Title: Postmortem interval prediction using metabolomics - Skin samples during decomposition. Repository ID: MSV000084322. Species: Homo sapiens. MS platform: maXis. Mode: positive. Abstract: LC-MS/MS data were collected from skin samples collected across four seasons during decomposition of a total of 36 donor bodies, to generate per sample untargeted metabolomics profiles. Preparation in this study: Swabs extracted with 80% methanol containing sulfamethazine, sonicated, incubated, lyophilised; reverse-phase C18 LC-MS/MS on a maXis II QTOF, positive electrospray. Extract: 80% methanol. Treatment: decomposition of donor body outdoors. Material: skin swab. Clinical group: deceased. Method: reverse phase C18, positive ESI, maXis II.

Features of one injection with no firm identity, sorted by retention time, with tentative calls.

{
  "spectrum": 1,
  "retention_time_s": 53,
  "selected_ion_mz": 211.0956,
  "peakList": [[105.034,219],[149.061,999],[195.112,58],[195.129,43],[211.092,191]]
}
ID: Likely 2-(2-Hydroxyethoxy)ethyl benzoate, O=C(OCCOCCO)c1ccccc1 (C11H14O4, [M+H]+). Likely class: Benzene and substituted derivatives. (p = 0.74).
Candidates for C11H14O4 [M+H]+, with the chance of each: 2-(2-Hydroxyethoxy)ethyl benzoate, O=C(OCCOCCO)c1ccccc1 0.74 | other 0.26
Peak formulas, by exact mass: 105.034: C7H5O+ benzoyl | 149.061: C9H9O2+ (piece *CCOC(=O)c1ccccc1)

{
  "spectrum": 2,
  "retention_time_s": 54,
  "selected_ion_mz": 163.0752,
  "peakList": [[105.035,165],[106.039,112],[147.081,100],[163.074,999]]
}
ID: C10H11O2+; most likely C10H10O2 as [M+H]+. No structure assigned.

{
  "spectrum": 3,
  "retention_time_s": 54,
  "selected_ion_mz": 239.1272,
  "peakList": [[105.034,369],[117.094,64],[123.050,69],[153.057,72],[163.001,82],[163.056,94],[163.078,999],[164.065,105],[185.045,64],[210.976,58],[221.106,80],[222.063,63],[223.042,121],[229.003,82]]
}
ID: The ion is C13H19O4+. A better scan would help confirm this. Much of the strong signal is not assigned to this ion.

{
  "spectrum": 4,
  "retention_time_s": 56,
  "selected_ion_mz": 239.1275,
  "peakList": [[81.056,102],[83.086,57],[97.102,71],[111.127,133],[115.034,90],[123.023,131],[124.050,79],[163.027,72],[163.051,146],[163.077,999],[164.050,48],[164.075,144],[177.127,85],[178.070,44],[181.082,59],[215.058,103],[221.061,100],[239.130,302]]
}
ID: The ion is C13H19O4+. A better scan would help confirm this. Much of the strong signal is not assigned to this ion.

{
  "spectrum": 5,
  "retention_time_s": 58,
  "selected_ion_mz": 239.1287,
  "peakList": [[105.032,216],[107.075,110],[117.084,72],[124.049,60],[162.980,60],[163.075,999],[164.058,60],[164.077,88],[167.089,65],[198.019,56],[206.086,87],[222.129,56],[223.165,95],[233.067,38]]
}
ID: C13H19O4+; most likely C13H18O4 as [M+H]+. No structure assigned. A better scan would help confirm this. (p = 0.93).
Candidates for C13H18O4 [M+H]+, with the chance of each: 1-(2-hydroxypropoxy)propan-2-yl benzoate, CC(O)COCC(C)OC(=O)c1ccccc1 0.17 | 1-(1-hydroxypropan-2-yloxy)propan-2-yl benzoate, CC(CO)OCC(C)OC(=O)c1ccccc1 0.08 | 2-(2-hydroxypropoxy)propyl benzoate, CC(O)COC(C)COC(=O)c1ccccc1 0.08 | 3-(3-hydroxypropoxy)propyl benzoate, O=C(OCCCOCCCO)c1ccccc1 0.05 | 2-(1-hydroxypropan-2-yloxy)propyl benzoate, CC(CO)OC(C)COC(=O)c1ccccc1 0.04 | other 0.58
Peak formulas, by exact mass: 105.032: C7H5O+ | 163.075: C10H11O2+

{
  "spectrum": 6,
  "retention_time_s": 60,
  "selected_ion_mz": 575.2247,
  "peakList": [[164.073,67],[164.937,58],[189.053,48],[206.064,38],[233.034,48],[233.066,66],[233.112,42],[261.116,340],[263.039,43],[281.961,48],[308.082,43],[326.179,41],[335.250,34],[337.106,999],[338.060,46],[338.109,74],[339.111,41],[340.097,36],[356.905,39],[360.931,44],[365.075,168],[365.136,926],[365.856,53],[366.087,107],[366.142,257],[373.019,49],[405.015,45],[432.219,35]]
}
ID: C31H36NaO9+; most likely C31H36O9 as [M+Na]+. No structure assigned. (p = 0.75).
Peak formulas, by exact mass: 233.066: C9H13O7+ | 339.111: C16H19O8+

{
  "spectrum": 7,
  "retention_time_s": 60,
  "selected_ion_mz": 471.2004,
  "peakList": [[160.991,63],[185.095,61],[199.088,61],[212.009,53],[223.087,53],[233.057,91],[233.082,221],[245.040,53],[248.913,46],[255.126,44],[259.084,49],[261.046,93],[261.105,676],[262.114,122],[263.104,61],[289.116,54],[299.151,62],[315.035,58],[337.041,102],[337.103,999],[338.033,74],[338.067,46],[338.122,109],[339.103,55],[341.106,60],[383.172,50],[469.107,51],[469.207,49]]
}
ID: C24H32NaO8+; most likely C24H32O8 as [M+Na]+. No structure assigned. A better scan would help confirm this. (p = 0.75).
Peak formulas, by exact mass: 233.082: C13H13O4+ | 259.084: C11H15O7+ | 263.104: C16H16NaO2+ | 299.151: C15H23O6+ | 337.103: C18H18NaO5+

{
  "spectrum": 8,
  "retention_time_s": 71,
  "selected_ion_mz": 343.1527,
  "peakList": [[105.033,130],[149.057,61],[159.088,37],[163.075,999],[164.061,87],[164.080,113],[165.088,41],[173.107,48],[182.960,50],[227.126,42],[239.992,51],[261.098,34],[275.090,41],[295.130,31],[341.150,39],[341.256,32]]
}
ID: Tentatively Di(propylene glycol) dibenzoate, CC(COCC(C)OC(=O)c1ccccc1)OC(=O)c1ccccc1 (C20H22O5, [M+H]+). A better scan would help confirm this. (p = 0.59).
Candidates for C20H22O5 [M+H]+, with the chance of each: Di(propylene glycol) dibenzoate, CC(COCC(C)OC(=O)c1ccccc1)OC(=O)c1ccccc1 0.59 | 2-(2-benzoyloxypropoxy)propyl benzoate, CC(COC(=O)c1ccccc1)OCC(C)OC(=O)c1ccccc1 0.07 | 3-(3-benzoyloxypropoxy)propyl benzoate, O=C(OCCCOCCCOC(=O)c1ccccc1)c1ccccc1 0.05 | other 0.29
Peak formulas, by exact mass: 105.033: C7H5O+ | 163.075: C10H11O2+ | 227.126: C12H19O4+ | 275.090: C15H15O5+

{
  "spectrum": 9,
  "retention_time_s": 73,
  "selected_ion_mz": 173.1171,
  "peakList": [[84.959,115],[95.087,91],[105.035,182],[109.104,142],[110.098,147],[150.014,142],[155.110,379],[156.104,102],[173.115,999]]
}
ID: Fragments with one fitting formula: 110.098 C7H12N+, 95.087 C7H11+.

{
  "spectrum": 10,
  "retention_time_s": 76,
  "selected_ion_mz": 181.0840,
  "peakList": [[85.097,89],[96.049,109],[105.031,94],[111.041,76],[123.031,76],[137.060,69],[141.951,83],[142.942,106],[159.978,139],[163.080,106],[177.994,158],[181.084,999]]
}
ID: Tentative composition C10H13O3+. A better scan would help confirm this.

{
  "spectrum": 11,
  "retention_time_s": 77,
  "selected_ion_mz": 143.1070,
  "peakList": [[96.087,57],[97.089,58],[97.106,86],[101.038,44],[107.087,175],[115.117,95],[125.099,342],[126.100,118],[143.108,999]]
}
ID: The ion is C8H15O2+. A better scan would help confirm this.

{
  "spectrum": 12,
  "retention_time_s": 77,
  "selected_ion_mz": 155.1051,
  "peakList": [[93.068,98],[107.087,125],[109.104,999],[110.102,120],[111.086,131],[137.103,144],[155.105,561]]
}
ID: Tentative composition C9H15O2+. A better scan would help confirm this.

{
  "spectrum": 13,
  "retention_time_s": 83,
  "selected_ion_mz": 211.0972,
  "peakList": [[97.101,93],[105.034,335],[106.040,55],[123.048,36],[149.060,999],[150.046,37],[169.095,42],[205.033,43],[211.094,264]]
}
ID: Likely 2-(2-Hydroxyethoxy)ethyl benzoate, O=C(OCCOCCO)c1ccccc1 (C11H14O4, [M+H]+). (p = 0.74).
Candidates for C11H14O4 [M+H]+, with the chance of each: 2-(2-Hydroxyethoxy)ethyl benzoate, O=C(OCCOCCO)c1ccccc1 0.74 | other 0.26
Peak formulas, by exact mass: 97.101: C7H13+ | 105.034: C7H5O+ benzoyl | 149.060: C9H9O2+ (piece *CCOC(=O)c1ccccc1) | 211.094: C11H15O4+ (precursor)

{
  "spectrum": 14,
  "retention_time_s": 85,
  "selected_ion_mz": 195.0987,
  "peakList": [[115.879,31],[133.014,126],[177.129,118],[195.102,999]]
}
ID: Tentative composition C11H15O3+. A better scan would help confirm this.

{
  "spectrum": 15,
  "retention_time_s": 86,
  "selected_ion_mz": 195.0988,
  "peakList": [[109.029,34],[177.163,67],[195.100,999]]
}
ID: Tentative composition C11H15O3+. A better scan would help confirm this.

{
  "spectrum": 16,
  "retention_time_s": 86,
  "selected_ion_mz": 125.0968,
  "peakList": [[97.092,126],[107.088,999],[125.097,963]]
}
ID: Tentative composition C8H13O+. A better scan would help confirm this.

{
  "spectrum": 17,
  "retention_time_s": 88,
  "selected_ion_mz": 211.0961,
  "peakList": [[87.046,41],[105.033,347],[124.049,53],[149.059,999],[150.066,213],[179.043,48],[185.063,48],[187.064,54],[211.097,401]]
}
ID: Likely 2-(2-Hydroxyethoxy)ethyl benzoate, O=C(OCCOCCO)c1ccccc1 (C11H14O4, [M+H]+). (p = 0.75).
Candidates for C11H14O4 [M+H]+, with the chance of each: 2-(2-Hydroxyethoxy)ethyl benzoate, O=C(OCCOCCO)c1ccccc1 0.75 | other 0.25
Peak formulas, by exact mass: 105.033: C7H5O+ benzoyl | 149.059: C9H9O2+ (piece *CCOC(=O)c1ccccc1) | 211.097: C11H15O4+ (precursor)

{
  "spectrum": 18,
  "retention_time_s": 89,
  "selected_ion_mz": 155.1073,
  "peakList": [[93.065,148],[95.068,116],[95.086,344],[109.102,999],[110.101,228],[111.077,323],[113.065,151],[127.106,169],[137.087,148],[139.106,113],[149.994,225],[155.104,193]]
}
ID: C9H15O2+; most likely C9H14O2 as [M+H]+. No structure assigned.

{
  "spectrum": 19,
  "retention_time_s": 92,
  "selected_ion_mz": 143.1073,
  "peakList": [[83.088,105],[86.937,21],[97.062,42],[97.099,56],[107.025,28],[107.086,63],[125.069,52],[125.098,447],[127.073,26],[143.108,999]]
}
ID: The ion is C8H15O2+. A better scan would help confirm this.
